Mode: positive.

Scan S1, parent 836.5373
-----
184.0749,1000;
780.5767,115;
721.4758,106;
185.0773,95;
652.5482,87 = C39H74NO6+;
649.5261,78;
836.5444,72 = C46H79NO10P+ (precursor);
651.5415,71;
697.4508,53;
143.0859,53 = C11H11+;
260.0732,52;
337.2740,47 = C21H37O3+;
125.1328,46 = C9H17+;
177.1262,44 = C12H17O+;
341.3081,44;
184.0395,42 = C11H6NO2+;
578.2476,42;
781.5932,41;
650.5278,40 = C39H73NO4P+
-----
Ion formula probably C46H79NO10P+. A better scan would help confirm this. Observed at 7.6 min.

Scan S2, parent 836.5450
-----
184.0728,1000;
649.5289,152;
185.0767,123;
780.5664,101;
650.5305,80;
576.5065,69 = C33H71NO4P+;
575.5220,68;
652.5453,65;
503.3322,64 = C23H52O9P+;
441.2389,52;
88.0402,51 = C3H6NO2+;
339.2903,50 = C21H39O3+;
123.1179,49 = C9H15+;
86.0974,45 = C5H12N+;
459.0772,44;
185.1231,42;
651.5322,42;
832.4827,41;
496.2510,40;
595.4658,40;
654.5674,40
-----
Ion formula probably C46H79NO10P+. Observed at 7.7 min.

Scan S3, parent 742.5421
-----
184.0762,1000;
601.5392,419;
602.5247,315 = C35H73NO4P+;
603.5385,184 = C39H71O4+;
481.3593,116;
339.2917,100;
135.1242,91;
601.4745,90 = C38H66O3P+;
153.1228,87;
81.0708,81 = C6H9+;
113.0596,81 = C6H9O2+;
478.3115,81;
120.9698,73;
109.1004,71 = C8H13+;
185.0829,70;
306.2710,59;
599.5263,59;
166.1784,58;
482.3582,57 = C24H53NO6P+;
97.0974,54;
394.2079,54;
125.0075,54;
224.1031,54 = C8H19NO4P+;
159.0665,53;
479.3325,51;
123.1529,51;
163.1523,50;
682.3552,50
-----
Ion formula probably C41H77NO8P+. A better scan would help confirm this. Observed at 7.8 min.

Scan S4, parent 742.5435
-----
184.0737,1000;
601.5273,819;
602.5289,425 = C35H73NO4P+;
603.5505,233;
337.2763,129;
185.0827,118 = C12H11NO+•;
164.0087,117;
263.2399,99;
599.5129,85 = C36H72O4P+;
308.2941,82 = C20H38NO+;
604.5366,66;
306.2758,65;
161.1312,59 = C12H17+;
265.2524,53 = C18H33O+;
121.1026,51;
135.1188,50;
601.4555,50 = C34H66O6P+;
97.1012,48 = C7H13+;
124.1239,45;
243.0374,41;
602.4821,41
-----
Ion formula probably C41H77NO8P+. A better scan would help confirm this. Observed at 8.0 min.

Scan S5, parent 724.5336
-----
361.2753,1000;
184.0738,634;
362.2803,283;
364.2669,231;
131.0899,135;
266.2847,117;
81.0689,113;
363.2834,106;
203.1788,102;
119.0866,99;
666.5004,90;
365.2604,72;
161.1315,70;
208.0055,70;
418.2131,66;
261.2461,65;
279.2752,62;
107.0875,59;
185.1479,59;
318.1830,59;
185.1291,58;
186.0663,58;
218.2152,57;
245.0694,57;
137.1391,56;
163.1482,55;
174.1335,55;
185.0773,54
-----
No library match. Formula: undetermined. Small ions: 174.1335 C6H16N5O+, 163.1482 C12H19+, 119.0866 C9H11+. Observed at 8.4 min.

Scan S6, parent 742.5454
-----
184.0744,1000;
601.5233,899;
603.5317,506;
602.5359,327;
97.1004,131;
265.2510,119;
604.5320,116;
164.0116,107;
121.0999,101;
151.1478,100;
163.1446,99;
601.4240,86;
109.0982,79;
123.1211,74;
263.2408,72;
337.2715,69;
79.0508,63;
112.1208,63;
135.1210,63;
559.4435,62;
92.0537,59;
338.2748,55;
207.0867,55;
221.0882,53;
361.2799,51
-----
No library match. Formula: undetermined. Mass differences fit C2H8NO4P to 601.5233. Small ions: 151.1478 C11H19+, 97.1004 C7H13+. Observed at 8.5 min.

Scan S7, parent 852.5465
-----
184.0739,1000;
671.5077,363;
385.2721,111;
361.2783,82;
171.1180,78;
185.0740,70;
161.1304,63;
667.4442,57;
672.5152,55;
203.1764,47;
852.5419,45;
185.1396,42;
211.1337,41 = C12H19O3+
-----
Ion formula probably C50H79NO8P+. A better scan would help confirm this. Observed at 9.0 min.

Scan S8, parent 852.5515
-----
184.0746,1000;
671.5067,389;
385.2730,265;
185.0750,173;
133.0967,138;
672.5144,130;
121.1029,118;
146.9852,100 = C4H4O4P+;
143.0828,91;
208.0033,89;
184.0434,85;
199.1515,83;
185.1381,73;
203.1475,65;
145.0963,63;
163.0785,56;
209.0019,54;
422.0468,54;
669.4689,54;
419.1534,53;
109.0677,51;
575.2039,51;
575.5217,50;
131.0878,49;
601.2800,48;
284.0036,47;
362.2967,44;
796.4666,44
-----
Likely the lipid PC 42:10;O (C50H80NO9P, [M+H-H2O]+). Observed at 9.1 min.

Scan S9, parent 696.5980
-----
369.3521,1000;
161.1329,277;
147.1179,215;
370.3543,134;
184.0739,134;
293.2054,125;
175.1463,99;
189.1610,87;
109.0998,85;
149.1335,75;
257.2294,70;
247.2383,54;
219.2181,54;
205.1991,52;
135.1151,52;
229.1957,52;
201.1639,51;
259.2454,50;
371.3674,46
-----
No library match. Formula: undetermined. Small ions: 161.1329 C12H17+, 149.1335 C11H17+, 147.1179 C11H15+. Observed at 9.4 min.

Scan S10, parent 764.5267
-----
184.0734,1000;
623.5151,213 = C38H72O4P+;
185.0796,189;
337.2732,162 = C21H37O3+;
624.5056,128;
186.0857,112;
625.5398,107;
133.0990,80;
120.9710,63;
627.5510,62;
65.9494,50;
622.4295,50;
306.2835,48;
330.2896,48
-----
Ion formula probably C43H75NO8P+. A better scan would help confirm this. Observed at 9.4 min.

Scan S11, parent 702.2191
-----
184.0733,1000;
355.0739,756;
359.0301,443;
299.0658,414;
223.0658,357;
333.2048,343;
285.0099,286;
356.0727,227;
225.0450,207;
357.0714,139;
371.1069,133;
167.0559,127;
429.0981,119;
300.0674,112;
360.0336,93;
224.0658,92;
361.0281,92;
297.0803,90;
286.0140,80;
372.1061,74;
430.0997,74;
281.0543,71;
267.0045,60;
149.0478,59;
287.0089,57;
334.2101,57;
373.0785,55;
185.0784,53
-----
Likely siloxane background ion. Observed at 9.8 min.

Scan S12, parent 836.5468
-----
184.0741,1000;
648.5104,176 = C39H71NO4P+;
647.4988,102;
185.0820,88 = C9H13O4+;
208.0037,78;
649.5245,71;
361.2801,65;
651.5289,62;
362.2800,58 = C19H41NO3P+;
653.5537,45 = C43H73O4+;
652.5546,44
-----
Likely the lipid PS 40:6 (C46H78NO10P, [M+H]+). A better scan would help confirm this. Observed at 9.8 min.

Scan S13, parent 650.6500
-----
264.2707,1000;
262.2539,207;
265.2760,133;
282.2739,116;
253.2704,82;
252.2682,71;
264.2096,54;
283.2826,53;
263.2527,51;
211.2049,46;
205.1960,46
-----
A weak lead: Cer 42:1;O2, C42H83NO3, [M+H]+. Observed at 10.0 min.

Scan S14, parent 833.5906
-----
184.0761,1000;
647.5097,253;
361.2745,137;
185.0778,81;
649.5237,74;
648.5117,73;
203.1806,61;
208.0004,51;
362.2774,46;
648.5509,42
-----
A weak lead: PC 40:7, C48H82NO8P, [M+H]+. What was isolated is the M+1 isotope of that ion. Observed at 10.0 min.

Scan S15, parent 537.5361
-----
282.2787,1000 = C18H36NO+;
281.2952,181 = C18H37N2+;
283.2798,144;
299.3047,128 = C18H39N2O+
-----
[M+H]+ of C34H68N2O2; a weak lead is N-[2-(hexadecanoylamino)ethyl]hexadecanamide, CCCCCCCCCCCCCCCC(=O)NCCNC(=O)CCCCCCCCCCCCCCC or something close to it. Observed at 10.2 min.
Structure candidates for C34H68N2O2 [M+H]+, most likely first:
- 0.68 N-[2-(hexadecanoylamino)ethyl]hexadecanamide, CCCCCCCCCCCCCCCC(=O)NCCNC(=O)CCCCCCCCCCCCCCC
- 0.32 other

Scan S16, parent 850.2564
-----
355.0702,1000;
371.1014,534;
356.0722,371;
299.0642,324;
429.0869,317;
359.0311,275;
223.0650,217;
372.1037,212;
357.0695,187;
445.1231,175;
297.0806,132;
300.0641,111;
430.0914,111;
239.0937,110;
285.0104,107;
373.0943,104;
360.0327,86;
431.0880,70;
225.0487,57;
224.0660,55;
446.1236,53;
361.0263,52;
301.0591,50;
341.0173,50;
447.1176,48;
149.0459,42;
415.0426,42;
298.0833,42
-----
Likely siloxane background ion. Observed at 10.8 min.

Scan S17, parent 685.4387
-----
685.4345,1000 = C42H63NaO4P+ (precursor);
552.3267,31;
609.4016,25;
498.2832,21 = C28H44NaO4P+•;
496.2328,20;
497.2762,20 = C28H43NaO4P+;
496.2715,19
-----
Ion formula probably C42H63NaO4P+. This ion alone may not settle the call. Observed at 11.7 min.

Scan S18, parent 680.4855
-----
551.3306,1000 = C34H48O4P+;
495.2698,719;
607.3930,439 = C38H56O4P+;
663.4694,281;
552.3306,255;
608.3957,248 = C38H57O4P+•;
496.2721,185;
439.2007,151 = C26H32O4P+;
664.4553,131;
609.3947,77;
607.3269,76;
553.3307,68;
385.3618,55;
621.4384,42 = C40H62O3P+;
587.3933,41
-----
[M+NH4]+ of C42H63O4P; best candidate, uncertain: Tris(2,4-di-tert-butylphenyl)phosphate, CC(C)(C)c1ccc(OP(=O)(Oc2ccc(C(C)(C)C)cc2C(C)(C)C)Oc2ccc(C(C)(C)C)cc2C(C)(C)C)c(C(C)(C)C)c1. Observed at 11.8 min.
Structure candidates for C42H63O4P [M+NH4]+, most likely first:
- 0.66 Tris(2,4-di-tert-butylphenyl)phosphate, CC(C)(C)c1ccc(OP(=O)(Oc2ccc(C(C)(C)C)cc2C(C)(C)C)Oc2ccc(C(C)(C)C)cc2C(C)(C)C)c(C(C)(C)C)c1
- 0.34 other

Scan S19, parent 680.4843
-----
551.3306,1000 = C34H48O4P+;
495.2694,717;
607.3942,501 = C38H56O4P+;
663.4534,370 = C42H64O4P+;
552.3384,342 = C34H49O4P+•;
608.3957,220;
496.2724,210;
664.4578,136;
439.2054,123 = C26H32O4P+;
553.3359,61;
665.4616,60;
609.3909,43;
551.2575,42
-----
[M+NH4]+ of C42H63O4P, probably Tris(2,4-di-tert-butylphenyl)phosphate, CC(C)(C)c1ccc(OP(=O)(Oc2ccc(C(C)(C)C)cc2C(C)(C)C)Oc2ccc(C(C)(C)C)cc2C(C)(C)C)c(C(C)(C)C)c1. Observed at 11.8 min.
Structure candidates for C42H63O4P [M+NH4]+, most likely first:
- 0.80 Tris(2,4-di-tert-butylphenyl)phosphate, CC(C)(C)c1ccc(OP(=O)(Oc2ccc(C(C)(C)C)cc2C(C)(C)C)Oc2ccc(C(C)(C)C)cc2C(C)(C)C)c(C(C)(C)C)c1
- 0.20 other

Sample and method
Species: Mus musculus
Acquired on: maXis
Health: healthy
Extract: methanol-water (7:3)
Treatment: gavage of Glycocholic acid
Material: blood
Background: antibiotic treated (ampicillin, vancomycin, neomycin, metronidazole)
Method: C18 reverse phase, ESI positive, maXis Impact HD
Dataset: Antibiotic Mice All Tissue
